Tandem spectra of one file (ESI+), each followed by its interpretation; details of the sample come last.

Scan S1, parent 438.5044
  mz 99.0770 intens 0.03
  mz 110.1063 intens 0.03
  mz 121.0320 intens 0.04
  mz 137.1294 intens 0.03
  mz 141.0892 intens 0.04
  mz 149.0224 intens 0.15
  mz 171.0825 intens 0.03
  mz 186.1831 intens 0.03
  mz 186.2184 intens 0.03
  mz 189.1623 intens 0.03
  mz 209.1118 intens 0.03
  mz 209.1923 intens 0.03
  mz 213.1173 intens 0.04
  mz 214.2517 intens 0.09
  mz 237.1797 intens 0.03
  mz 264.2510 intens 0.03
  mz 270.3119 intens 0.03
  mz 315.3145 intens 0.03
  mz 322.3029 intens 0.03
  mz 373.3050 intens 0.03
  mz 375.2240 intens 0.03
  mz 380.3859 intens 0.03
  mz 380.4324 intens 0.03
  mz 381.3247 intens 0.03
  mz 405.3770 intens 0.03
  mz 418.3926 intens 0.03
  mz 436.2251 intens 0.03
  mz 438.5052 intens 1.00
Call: Ion formula probably C30H64N+. This scan alone may not settle the call. Observed at 10.0 min.

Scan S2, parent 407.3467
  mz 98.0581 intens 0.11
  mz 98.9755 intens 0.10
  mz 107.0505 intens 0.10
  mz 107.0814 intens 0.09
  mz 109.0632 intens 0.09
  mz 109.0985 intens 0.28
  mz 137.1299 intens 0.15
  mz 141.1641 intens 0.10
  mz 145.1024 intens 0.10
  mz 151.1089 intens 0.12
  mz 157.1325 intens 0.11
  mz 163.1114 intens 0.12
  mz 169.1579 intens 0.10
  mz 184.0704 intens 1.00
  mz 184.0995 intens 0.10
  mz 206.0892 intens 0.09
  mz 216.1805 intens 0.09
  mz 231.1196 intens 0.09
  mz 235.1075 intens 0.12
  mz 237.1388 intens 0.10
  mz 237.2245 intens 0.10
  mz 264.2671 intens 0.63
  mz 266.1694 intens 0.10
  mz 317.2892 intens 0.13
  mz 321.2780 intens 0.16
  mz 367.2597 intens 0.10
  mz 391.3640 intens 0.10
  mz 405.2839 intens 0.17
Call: Low-mass fragments fit 141.1641 C10H21+. No confident formula. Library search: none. Observed at 10.1 min.

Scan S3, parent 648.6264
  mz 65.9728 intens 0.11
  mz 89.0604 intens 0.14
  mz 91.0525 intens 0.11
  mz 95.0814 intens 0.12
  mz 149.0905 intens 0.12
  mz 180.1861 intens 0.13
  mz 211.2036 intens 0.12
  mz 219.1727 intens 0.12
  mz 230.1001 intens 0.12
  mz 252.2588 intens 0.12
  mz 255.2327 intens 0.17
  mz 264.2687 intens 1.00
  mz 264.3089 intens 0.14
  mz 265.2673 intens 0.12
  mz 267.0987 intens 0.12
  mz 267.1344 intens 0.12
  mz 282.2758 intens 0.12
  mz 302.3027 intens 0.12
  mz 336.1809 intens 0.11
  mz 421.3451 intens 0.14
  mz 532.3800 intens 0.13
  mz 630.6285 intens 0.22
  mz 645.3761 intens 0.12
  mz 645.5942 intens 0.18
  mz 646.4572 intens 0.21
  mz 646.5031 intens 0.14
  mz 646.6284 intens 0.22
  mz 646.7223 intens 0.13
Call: Ion formula probably C42H82NO3+. Much of the strong signal is not assigned to this ion. Observed at 10.1 min.

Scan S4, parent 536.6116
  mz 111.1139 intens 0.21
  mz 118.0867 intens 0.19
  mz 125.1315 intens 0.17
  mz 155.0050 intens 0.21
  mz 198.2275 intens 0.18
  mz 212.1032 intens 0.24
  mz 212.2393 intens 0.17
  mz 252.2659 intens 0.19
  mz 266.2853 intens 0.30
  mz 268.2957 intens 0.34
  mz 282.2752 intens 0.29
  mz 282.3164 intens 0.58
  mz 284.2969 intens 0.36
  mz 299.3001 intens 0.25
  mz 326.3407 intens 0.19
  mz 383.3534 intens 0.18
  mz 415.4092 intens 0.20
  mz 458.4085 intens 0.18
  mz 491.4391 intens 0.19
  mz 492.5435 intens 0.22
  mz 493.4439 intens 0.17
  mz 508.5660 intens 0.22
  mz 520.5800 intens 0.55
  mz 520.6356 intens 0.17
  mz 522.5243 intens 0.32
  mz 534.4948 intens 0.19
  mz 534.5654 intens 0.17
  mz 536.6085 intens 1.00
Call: Ion formula probably C37H78N+. Much of the strong signal is not assigned to this ion. Observed at 10.2 min.

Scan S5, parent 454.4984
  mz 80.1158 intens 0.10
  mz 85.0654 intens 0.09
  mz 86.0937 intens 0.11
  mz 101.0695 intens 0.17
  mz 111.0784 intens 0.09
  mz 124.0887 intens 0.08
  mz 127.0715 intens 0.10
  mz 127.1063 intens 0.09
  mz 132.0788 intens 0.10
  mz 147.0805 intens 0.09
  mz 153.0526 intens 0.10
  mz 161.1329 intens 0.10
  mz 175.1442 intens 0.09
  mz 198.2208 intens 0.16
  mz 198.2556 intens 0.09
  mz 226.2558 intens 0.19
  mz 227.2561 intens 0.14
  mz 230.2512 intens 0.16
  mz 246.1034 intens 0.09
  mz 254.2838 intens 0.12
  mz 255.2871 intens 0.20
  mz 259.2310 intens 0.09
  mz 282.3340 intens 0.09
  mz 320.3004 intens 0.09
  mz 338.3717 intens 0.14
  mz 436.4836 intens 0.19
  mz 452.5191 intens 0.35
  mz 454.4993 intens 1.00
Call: Composition C30H64NO+; not identified further. This scan alone may not settle the call. Much of the strong signal is not assigned to this ion. Observed at 10.3 min.

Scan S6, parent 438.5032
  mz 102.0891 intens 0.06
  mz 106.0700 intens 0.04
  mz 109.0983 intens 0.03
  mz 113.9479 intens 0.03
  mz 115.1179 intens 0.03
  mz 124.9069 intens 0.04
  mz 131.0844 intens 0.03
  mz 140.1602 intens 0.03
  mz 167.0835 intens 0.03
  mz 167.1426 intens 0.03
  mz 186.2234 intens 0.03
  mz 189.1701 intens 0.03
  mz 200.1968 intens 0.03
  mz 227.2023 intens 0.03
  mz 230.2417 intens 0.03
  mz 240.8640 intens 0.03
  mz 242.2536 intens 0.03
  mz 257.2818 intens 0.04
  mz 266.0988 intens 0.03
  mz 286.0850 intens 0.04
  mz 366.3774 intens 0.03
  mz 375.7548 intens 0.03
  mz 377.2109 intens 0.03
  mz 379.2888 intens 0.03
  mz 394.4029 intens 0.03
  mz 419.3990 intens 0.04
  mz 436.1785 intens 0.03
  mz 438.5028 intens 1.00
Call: Ion formula probably C30H64N+. This scan alone may not settle the call. Observed at 10.4 min.

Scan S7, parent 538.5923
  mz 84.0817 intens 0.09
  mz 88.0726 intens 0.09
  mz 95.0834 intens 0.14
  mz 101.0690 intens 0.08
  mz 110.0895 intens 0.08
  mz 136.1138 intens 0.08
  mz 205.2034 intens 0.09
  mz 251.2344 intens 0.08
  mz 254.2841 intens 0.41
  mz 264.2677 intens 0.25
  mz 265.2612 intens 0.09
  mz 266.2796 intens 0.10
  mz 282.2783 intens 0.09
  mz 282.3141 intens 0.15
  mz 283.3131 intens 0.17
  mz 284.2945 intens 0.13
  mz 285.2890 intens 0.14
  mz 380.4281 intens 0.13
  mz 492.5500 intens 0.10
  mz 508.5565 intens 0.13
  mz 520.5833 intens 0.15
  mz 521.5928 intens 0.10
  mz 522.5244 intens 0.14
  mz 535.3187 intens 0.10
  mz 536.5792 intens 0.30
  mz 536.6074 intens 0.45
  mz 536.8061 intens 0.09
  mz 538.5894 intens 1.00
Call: Ion formula probably C36H76NO+. Observed at 10.5 min.

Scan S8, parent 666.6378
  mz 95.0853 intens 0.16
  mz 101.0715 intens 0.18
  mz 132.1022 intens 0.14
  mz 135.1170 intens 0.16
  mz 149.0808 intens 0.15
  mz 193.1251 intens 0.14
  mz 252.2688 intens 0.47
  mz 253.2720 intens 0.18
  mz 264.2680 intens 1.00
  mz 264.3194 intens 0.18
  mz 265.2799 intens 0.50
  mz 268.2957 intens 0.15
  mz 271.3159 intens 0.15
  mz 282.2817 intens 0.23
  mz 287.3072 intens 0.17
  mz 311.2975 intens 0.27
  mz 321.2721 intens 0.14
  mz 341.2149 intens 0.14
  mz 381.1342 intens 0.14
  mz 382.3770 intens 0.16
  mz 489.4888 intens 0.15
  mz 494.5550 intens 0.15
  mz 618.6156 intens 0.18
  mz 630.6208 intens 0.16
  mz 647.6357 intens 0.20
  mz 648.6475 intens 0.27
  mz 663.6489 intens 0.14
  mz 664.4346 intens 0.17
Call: Tentatively the lipid Cer 42:1;O3 (C42H83NO4, [M+H]+). Observed at 10.7 min.

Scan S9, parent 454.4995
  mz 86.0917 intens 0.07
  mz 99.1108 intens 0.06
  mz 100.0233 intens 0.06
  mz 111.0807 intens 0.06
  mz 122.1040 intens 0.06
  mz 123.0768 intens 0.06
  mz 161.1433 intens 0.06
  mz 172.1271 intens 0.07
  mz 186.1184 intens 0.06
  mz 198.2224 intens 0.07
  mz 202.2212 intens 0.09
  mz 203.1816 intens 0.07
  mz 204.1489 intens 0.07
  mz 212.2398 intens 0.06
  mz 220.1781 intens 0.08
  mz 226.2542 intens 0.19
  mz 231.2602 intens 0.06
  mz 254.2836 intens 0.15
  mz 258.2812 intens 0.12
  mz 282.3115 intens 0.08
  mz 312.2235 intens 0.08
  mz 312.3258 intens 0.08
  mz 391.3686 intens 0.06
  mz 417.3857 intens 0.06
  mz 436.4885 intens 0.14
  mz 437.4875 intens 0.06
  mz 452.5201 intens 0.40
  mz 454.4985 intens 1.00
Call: Composition C30H64NO+; not identified further. This scan alone may not settle the call. Observed at 10.8 min.

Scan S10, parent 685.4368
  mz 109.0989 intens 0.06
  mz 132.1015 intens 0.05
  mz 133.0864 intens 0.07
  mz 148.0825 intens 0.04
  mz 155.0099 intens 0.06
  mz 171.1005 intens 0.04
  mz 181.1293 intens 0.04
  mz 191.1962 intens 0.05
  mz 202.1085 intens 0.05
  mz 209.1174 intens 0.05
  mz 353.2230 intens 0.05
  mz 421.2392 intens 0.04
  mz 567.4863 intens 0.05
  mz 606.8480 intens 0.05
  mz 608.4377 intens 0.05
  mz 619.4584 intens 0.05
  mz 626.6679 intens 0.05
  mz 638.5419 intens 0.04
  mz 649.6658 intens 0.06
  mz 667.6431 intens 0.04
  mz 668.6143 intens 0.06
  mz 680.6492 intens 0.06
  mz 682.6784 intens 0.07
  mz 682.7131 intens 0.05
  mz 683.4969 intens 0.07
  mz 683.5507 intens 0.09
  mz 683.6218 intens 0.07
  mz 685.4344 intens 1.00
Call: Ion formula probably C42H63NaO4P+. This ion alone may not settle the call. Observed at 10.8 min.

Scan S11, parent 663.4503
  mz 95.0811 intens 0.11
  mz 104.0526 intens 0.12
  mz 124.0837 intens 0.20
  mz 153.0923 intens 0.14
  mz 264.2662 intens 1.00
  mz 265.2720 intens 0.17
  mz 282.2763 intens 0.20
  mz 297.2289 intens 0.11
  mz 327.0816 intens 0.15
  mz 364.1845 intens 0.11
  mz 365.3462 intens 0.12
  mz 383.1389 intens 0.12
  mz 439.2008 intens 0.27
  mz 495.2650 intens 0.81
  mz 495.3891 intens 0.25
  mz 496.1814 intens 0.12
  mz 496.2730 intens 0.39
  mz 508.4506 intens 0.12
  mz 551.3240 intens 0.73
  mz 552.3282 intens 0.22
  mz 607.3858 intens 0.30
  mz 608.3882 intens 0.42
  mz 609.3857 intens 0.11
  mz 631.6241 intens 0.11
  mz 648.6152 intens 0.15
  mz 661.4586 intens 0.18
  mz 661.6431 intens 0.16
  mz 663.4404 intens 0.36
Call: Ion formula probably C42H64O4P+. Much of the strong signal is not assigned to this ion. Observed at 10.8 min.

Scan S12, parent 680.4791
  mz 184.2078 intens 0.03
  mz 251.0443 intens 0.02
  mz 264.2643 intens 0.02
  mz 265.2757 intens 0.03
  mz 286.3084 intens 0.03
  mz 292.3053 intens 0.04
  mz 377.2047 intens 0.02
  mz 437.2250 intens 0.02
  mz 439.1995 intens 0.15
  mz 494.8104 intens 0.03
  mz 495.2653 intens 0.52 (C30H40O4P+ (C12H27N lost))
  mz 495.3951 intens 0.02
  mz 495.7093 intens 0.02
  mz 496.2679 intens 0.19
  mz 497.2757 intens 0.06
  mz 506.1679 intens 0.02
  mz 551.3281 intens 0.83 (C34H48O4P+ (C8H19N lost))
  mz 552.3306 intens 0.32
  mz 552.4325 intens 0.03
  mz 553.3295 intens 0.09
  mz 607.3902 intens 1.00 (C38H56O4P+ (C4H11N lost))
  mz 608.3927 intens 0.38
  mz 609.3943 intens 0.15
  mz 610.4030 intens 0.03
  mz 663.4534 intens 0.40 (C42H64O4P+ (NH3 lost))
  mz 664.4539 intens 0.26
  mz 665.4573 intens 0.05
  mz 676.6318 intens 0.02
Call: Likely Tris(2,4-di-tert-butylphenyl)phosphate, CC(C)(C)c1ccc(OP(=O)(Oc2ccc(C(C)(C)C)cc2C(C)(C)C)Oc2ccc(C(C)(C)C)cc2C(C)(C)C)c(C(C)(C)C)c1 (C42H63O4P, [M+NH4]+). Observed at 10.9 min.
Ranked candidates for C42H63O4P [M+NH4]+: Tris(2,4-di-tert-butylphenyl)phosphate, CC(C)(C)c1ccc(OP(=O)(Oc2ccc(C(C)(C)C)cc2C(C)(C)C)Oc2ccc(C(C)(C)C)cc2C(C)(C)C)c(C(C)(C)C)c1: 74% | not listed: 26%

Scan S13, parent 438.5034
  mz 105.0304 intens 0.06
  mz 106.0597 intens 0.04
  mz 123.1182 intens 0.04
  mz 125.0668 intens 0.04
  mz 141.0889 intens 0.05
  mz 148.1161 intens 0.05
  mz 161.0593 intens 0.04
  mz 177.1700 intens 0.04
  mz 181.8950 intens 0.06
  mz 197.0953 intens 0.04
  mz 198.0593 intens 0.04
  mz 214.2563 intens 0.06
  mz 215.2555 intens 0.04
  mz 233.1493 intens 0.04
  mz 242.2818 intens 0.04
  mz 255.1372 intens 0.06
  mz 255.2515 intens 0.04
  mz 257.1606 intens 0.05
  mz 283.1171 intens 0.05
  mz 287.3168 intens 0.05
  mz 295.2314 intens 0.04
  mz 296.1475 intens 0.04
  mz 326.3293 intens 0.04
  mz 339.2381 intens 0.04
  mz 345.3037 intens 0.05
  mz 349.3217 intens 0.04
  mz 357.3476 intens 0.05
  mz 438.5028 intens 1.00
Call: Ion formula probably C30H64N+. Observed at 11.0 min.

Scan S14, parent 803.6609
  mz 95.9013 intens 0.07
  mz 98.0724 intens 0.09
  mz 104.1017 intens 0.06
  mz 122.0664 intens 0.08
  mz 123.1141 intens 0.09
  mz 124.9982 intens 0.07 (C4HN2O3+)
  mz 137.1061 intens 0.14 (C8H13N2+)
  mz 137.1340 intens 0.07
  mz 138.0997 intens 0.06
  mz 139.0636 intens 0.08
  mz 140.0802 intens 0.12
  mz 141.0775 intens 0.06
  mz 143.0796 intens 0.16
  mz 144.1160 intens 0.14
  mz 146.9807 intens 0.09
  mz 184.0731 intens 1.00
  mz 184.1044 intens 0.07
  mz 185.0736 intens 0.07
  mz 605.5518 intens 0.06 (C39H73O4+ (C6H19N2O3P lost))
  mz 607.3826 intens 0.10
  mz 623.5128 intens 0.07 (C33H72N2O6P+ (C12H20O lost))
  mz 661.6096 intens 0.10
  mz 662.6070 intens 0.10 (C42H80NO4+ (C3H12NO3P lost))
  mz 689.6438 intens 0.08
  mz 690.7585 intens 0.07
  mz 747.5132 intens 0.07
  mz 789.5222 intens 0.07
  mz 803.6615 intens 0.07 (C45H92N2O7P+ precursor)
Call: Ion formula probably C45H92N2O7P+. Observed at 11.2 min.

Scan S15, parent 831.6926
  mz 98.9820 intens 0.07
  mz 104.1017 intens 0.05
  mz 115.0691 intens 0.05
  mz 124.0823 intens 0.05
  mz 137.1294 intens 0.06
  mz 148.0900 intens 0.05
  mz 164.1242 intens 0.04
  mz 165.1111 intens 0.14 (C7H17O4+)
  mz 166.0978 intens 0.24 (C10H14O2+•)
  mz 167.0982 intens 0.09
  mz 172.0981 intens 0.05
  mz 172.1163 intens 0.04
  mz 175.1311 intens 0.06
  mz 184.0725 intens 1.00
  mz 185.0793 intens 0.08
  mz 273.1885 intens 0.06
  mz 282.2790 intens 0.08 (C18H36NO+)
  mz 283.0109 intens 0.05
  mz 330.3066 intens 0.05
  mz 342.3619 intens 0.04
  mz 361.2560 intens 0.04
  mz 495.2685 intens 0.06
  mz 525.2545 intens 0.06
  mz 542.2783 intens 0.05
  mz 630.6207 intens 0.05 (C42H80NO2+)
  mz 647.5963 intens 0.04
  mz 829.6650 intens 0.05
  mz 831.6923 intens 0.08 (C47H96N2O7P+ precursor)
Call: Tentatively the lipid SM 42:1;O3 (C47H95N2O7P, [M+H]+). Observed at 11.2 min.

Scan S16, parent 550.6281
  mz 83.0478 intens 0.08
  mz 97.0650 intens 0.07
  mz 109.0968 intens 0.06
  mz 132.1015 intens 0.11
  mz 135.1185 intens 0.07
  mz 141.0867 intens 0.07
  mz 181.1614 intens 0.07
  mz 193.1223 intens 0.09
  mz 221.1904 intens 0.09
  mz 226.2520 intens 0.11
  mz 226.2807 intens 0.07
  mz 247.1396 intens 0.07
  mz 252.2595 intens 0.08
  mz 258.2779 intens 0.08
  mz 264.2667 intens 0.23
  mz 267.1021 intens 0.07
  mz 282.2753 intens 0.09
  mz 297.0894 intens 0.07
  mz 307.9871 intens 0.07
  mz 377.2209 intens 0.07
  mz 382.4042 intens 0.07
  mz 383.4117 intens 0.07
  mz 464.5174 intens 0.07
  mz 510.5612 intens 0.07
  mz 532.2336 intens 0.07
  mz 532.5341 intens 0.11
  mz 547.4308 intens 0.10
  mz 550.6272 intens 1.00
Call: Ion formula probably C38H80N+. Observed at 11.2 min.

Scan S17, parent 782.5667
  mz 50.0317 intens 0.03
  mz 86.0950 intens 0.09
  mz 92.0529 intens 0.04
  mz 133.0810 intens 0.05
  mz 146.9784 intens 0.31
  mz 148.9908 intens 0.03
  mz 184.0718 intens 1.00
  mz 185.0788 intens 0.06
  mz 214.1633 intens 0.03
  mz 264.2731 intens 0.03
  mz 551.3301 intens 0.04
  mz 563.5621 intens 0.03
  mz 575.4911 intens 0.06
  mz 576.5041 intens 0.04
  mz 577.5176 intens 0.05 (C37H69O4+)
  mz 579.5180 intens 0.03
  mz 597.4917 intens 0.12
  mz 598.4909 intens 0.05
  mz 599.4960 intens 0.05
  mz 601.5112 intens 0.04
  mz 639.5622 intens 0.05
  mz 721.4810 intens 0.10
  mz 722.4852 intens 0.04
  mz 723.4931 intens 0.05 (C41H72O8P+ (C3H9N lost))
  mz 724.4872 intens 0.04 (C40H71NO8P+ (C4H10 lost))
  mz 725.5070 intens 0.05 (C41H74O8P+ (C3H7N lost))
  mz 780.5479 intens 0.06
  mz 782.5579 intens 0.15
Call: Ion formula probably C44H81NO8P+. Observed at 11.5 min.

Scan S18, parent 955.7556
  mz 133.0993 intens 0.11
  mz 205.0978 intens 0.09
  mz 227.1962 intens 0.14
  mz 261.2243 intens 0.12
  mz 270.0564 intens 0.12
  mz 282.2548 intens 0.09
  mz 309.0865 intens 0.12
  mz 356.1725 intens 0.14
  mz 441.3790 intens 0.11
  mz 561.3745 intens 0.14
  mz 596.7773 intens 0.10
  mz 599.5001 intens 0.21
  mz 600.5116 intens 0.12
  mz 601.5067 intens 0.11 (C35H69O7+)
  mz 657.4805 intens 0.08
  mz 657.5264 intens 0.09
  mz 659.5158 intens 0.11
  mz 758.5297 intens 0.10 (C43H75NaO9+•)
  mz 769.6343 intens 0.11
  mz 784.6738 intens 0.08
  mz 788.5093 intens 0.08
  mz 791.4258 intens 0.08
  mz 879.7159 intens 0.11
  mz 880.7515 intens 0.26
  mz 881.7469 intens 0.17 (C53H101O9+ (C4H3Na lost))
  mz 951.7086 intens 0.10
  mz 952.8944 intens 0.09
  mz 955.7567 intens 1.00 (C57H104NaO9+ precursor)
Call: Ion formula probably C57H104NaO9+. Observed at 11.7 min.

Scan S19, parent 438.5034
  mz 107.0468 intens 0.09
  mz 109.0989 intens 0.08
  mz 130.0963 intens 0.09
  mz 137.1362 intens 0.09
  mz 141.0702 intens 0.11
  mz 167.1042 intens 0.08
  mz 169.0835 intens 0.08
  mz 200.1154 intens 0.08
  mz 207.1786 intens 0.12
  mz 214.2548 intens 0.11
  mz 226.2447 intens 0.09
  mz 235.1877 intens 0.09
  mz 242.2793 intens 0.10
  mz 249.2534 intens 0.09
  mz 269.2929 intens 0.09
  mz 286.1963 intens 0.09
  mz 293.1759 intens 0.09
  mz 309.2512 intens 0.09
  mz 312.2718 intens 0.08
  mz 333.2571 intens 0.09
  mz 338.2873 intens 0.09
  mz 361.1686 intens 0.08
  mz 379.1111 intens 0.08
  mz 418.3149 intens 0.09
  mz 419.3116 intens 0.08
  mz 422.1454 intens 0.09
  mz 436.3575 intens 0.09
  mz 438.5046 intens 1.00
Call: Ion formula probably C30H64N+. Observed at 11.8 min.

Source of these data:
MS platform: maXis
Sample: run type: blank
Study: WinCF pH Experiments
Tags: cystic fibrosis
Repository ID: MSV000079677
